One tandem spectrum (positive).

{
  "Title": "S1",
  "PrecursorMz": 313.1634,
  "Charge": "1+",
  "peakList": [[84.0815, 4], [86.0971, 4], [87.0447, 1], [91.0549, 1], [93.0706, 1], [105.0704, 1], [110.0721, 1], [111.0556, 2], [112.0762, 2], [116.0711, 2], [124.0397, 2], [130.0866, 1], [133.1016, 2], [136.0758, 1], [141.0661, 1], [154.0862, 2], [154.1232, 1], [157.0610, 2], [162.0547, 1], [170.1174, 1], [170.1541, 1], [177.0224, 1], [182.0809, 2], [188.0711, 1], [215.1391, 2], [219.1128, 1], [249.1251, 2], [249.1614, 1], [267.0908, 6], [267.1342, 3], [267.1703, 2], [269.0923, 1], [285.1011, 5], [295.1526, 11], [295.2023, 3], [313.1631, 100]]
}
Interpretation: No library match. No confident formula. Neutral losses: H2O to 295.1526. Low-mass fragments fit 154.1232 C9H16NO+, 141.0661 C6H9N2O2+, 133.1016 C10H13+, 130.0866 C6H12NO2+, 124.0397 C6H6NO2+, 116.0711 C5H10NO2+, 112.0762 C6H10NO+, 111.0556 C5H7N2O+, 105.0704 C8H9+, 93.0706 C7H9+, 91.0549 C7H7+, 87.0447 C4H7O2+, 86.0971 C5H12N+, 84.0815 C5H10N+. Observed at 3.5 min.

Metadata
Species: Mus musculus
Acquired on: Q Exactive
Study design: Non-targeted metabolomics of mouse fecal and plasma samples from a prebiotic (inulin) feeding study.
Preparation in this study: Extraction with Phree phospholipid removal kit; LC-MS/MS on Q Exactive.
This injection: extract: Phree phospholipid removal kit; treatment: inulin prebiotic; material: feces
Dataset: Plasma and Fecal Samples
